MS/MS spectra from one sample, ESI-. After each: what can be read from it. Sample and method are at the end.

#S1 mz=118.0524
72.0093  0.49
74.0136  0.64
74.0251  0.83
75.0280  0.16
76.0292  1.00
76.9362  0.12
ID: Not annotated. Observed at 11.3 min. Collision energy 53.

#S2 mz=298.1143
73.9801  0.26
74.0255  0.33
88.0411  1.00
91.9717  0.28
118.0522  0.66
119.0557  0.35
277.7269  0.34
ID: The ion is C10H20NO9-. A better scan would help confirm this. (p = 0.97). Observed at 11.4 min. Collision energy 53.
Peaks:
  m/z 118.0522 C4H8NO3-
  m/z 88.0411 C3H6NO2-
  m/z 74.0255 C2H4NO2-
Chance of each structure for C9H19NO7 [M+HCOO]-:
  14% CC(O)C(N)C(=O)OCC(O)C(O)C(O)CO (in silico)
  86% other

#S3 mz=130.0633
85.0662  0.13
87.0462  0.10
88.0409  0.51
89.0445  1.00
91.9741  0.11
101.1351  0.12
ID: Unknown. Observed at 11.4 min. Collision energy 53.

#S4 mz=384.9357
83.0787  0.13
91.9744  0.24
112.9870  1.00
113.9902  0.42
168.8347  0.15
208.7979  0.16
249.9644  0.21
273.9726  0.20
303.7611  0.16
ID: Reads as inorganic or metal-containing ion. (p = 0.80). Observed at 11.5 min. Collision energy 53.

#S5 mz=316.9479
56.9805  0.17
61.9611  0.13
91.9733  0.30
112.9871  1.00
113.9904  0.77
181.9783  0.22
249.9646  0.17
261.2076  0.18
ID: Reads as inorganic or metal-containing ion. (p = 0.80). Observed at 11.5 min. Collision energy 53.

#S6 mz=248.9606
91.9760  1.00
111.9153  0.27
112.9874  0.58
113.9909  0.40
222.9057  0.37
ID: Reads as inorganic or metal-containing ion. (p = 0.65). Observed at 11.6 min. Collision energy 53.

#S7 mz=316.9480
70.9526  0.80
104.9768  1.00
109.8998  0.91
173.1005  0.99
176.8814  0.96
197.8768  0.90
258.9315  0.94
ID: Reads as inorganic or metal-containing ion. (p = 0.65). Observed at 12.0 min. Collision energy 53.

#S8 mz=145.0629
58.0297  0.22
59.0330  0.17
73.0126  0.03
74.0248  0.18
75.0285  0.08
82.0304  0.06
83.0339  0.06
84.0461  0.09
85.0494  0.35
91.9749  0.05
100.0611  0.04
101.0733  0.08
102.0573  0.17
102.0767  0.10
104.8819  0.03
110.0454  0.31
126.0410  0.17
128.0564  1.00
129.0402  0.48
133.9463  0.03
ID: Neutral losses: HNCO to 102.0573. Observed at 12.0 min. Collision energy 53.

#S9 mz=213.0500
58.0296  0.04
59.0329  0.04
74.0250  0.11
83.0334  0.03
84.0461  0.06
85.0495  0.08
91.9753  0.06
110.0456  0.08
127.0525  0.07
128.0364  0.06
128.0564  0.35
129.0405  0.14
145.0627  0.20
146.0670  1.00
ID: Unknown. Observed at 12.0 min. Collision energy 53.

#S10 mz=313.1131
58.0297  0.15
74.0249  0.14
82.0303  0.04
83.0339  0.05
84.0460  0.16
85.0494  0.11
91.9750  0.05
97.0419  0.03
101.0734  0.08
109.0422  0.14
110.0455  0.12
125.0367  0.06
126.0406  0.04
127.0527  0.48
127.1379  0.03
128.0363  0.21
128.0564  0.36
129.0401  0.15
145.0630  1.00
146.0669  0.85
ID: Best ion formula, uncertain: C10H18N4NaO6-. This ion alone may not settle the call. (p = 0.78). Observed at 12.0 min. Collision energy 53.
Peaks:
  m/z 128.0363 C5H6NO3-
  m/z 126.0406 C2H8NO5-
  m/z 110.0455 C2H8NO4-
  m/z 101.0734 C4H9N2O-
  m/z 84.0460 C4H6NO-
  m/z 74.0249 C2H4NO2-
  m/z 58.0297 C2H4NO-

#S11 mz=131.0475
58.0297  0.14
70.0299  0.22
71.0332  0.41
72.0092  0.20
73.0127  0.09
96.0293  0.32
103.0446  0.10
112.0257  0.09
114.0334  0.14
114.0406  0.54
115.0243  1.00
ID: Unknown. Observed at 12.2 min. Collision energy 53.

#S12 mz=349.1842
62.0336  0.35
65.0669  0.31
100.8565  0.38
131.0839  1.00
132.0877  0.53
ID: The ion is C12H25N6O6-. A better scan would help confirm this. Observed at 12.7 min. Collision energy 53.

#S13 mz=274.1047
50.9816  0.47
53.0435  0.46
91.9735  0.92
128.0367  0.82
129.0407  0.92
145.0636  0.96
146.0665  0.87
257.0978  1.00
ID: Best ion formula, uncertain: C10H16N3O6-. A better scan would help confirm this. Observed at 13.0 min. Collision energy 53.

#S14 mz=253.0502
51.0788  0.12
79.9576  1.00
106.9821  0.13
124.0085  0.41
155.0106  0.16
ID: Best ion formula, uncertain: C7H13N2O6S-. (p = 0.52). Observed at 13.3 min. Collision energy 53.
Peaks:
  m/z 155.0106 C5H3N2O4- loss of C2H10O2S
  m/z 124.0085 C2H6NO3S-
  m/z 106.9821 C2H3O3S-
Chance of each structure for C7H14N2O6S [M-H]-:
  37% Glutaurine, NC(CCC(=O)NCCS(=O)(=O)O)C(=O)O
  63% other

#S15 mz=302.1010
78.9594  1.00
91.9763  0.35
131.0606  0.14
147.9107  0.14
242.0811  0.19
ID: Best ion formula, uncertain: C9H21NO8P-. This ion alone may not settle the call. (p = 0.72). Observed at 13.8 min. Collision energy 53.
Peaks:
  m/z 242.0811 C7H17NO6P- loss of C2H4O2
  m/z 78.9594 O3P-

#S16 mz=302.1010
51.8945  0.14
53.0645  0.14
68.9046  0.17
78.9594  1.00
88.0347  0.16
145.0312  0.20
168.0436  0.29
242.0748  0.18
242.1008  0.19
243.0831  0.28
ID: Best ion formula, uncertain: C9H21NO8P-. This ion alone may not settle the call. (p = 0.67). Observed at 13.9 min. Collision energy 53.
Peaks:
  m/z 168.0436 C4H11NO4P-
  m/z 78.9594 O3P-

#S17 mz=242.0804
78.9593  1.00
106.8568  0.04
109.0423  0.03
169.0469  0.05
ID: Ion C7H17NO6P-, likely [M-H]- of C7H18NO6P; structure open. Likely class: Organic phosphoric acids and derivatives. A better scan would help confirm this. (p = 0.91). Observed at 13.9 min. Collision energy 53.
Peaks:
  m/z 78.9593 O3P-
Chance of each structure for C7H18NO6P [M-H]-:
  30% CN(C)CCOP(=O)(O)OCC(O)CO
  70% other

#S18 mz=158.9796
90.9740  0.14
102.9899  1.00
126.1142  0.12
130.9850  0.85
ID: Reads as inorganic or metal-containing ion. A better scan would help confirm this. (p = 0.78). Observed at 14.7 min. Collision energy 53.

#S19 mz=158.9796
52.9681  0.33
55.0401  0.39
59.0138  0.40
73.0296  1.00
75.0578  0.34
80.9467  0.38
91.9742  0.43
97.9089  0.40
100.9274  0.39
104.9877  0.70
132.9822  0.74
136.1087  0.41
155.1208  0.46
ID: Reads as inorganic or metal-containing ion. A better scan would help confirm this. (p = 0.78). Observed at 14.9 min. Collision energy 53.

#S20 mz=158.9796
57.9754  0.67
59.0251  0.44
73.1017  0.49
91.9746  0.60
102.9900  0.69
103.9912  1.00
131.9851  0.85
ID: Reads as inorganic or metal-containing ion. (p = 0.80). Observed at 14.9 min. Collision energy 53.

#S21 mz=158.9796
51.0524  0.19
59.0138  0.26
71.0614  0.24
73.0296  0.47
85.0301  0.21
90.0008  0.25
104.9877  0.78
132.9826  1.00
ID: No confident match or formula. Observed at 15.3 min. Collision energy 53.

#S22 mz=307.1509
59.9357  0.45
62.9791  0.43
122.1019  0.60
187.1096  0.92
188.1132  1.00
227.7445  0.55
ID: The ion is C12H23N2O7-. A better scan would help confirm this. Much of the strong signal is not assigned to this ion. Observed at 18.1 min. Collision energy 53.

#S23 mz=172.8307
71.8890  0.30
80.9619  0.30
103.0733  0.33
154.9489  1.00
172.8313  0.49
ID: Reads as inorganic or metal-containing ion. (p = 0.65). Observed at 25.6 min. Collision energy 53.

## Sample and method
Sample origin: Rattus norvegicus
Instrument: Thermo Q Exactive Orbitrap
Material: serum
Time: 3 weeks treatment
Dose: 15 mg/kg/day
Health: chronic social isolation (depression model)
Treatment: fluoxetine
This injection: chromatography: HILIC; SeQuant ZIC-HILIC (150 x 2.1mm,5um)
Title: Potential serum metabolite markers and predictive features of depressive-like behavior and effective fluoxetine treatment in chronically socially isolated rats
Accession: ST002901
